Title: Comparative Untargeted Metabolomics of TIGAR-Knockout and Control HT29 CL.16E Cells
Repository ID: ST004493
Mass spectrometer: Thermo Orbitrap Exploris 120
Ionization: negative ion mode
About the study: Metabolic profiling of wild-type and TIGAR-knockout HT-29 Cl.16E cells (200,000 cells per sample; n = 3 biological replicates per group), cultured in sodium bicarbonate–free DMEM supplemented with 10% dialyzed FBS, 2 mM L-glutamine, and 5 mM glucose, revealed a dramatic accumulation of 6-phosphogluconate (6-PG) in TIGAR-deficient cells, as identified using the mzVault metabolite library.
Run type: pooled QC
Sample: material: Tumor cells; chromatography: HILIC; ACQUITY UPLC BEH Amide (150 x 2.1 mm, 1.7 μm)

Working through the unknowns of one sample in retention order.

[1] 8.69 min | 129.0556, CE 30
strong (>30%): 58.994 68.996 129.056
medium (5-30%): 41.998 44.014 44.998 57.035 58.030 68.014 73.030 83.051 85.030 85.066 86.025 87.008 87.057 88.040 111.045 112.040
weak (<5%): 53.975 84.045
Ion formula C6H9O3-; adduct and structure open. The spectrum may be mixed.

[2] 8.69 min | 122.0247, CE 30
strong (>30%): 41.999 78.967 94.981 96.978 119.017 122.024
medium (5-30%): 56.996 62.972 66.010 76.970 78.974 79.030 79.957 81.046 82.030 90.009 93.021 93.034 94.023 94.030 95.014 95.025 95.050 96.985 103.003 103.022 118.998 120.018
Losses from the precursor: CO to 94.030. C6H4NO2-; most likely C6H5NO2 as [M-H]-. No structure assigned.

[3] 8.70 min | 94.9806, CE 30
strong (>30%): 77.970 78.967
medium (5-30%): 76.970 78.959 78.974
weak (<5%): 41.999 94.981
Likely inorganic or metal-containing ion.
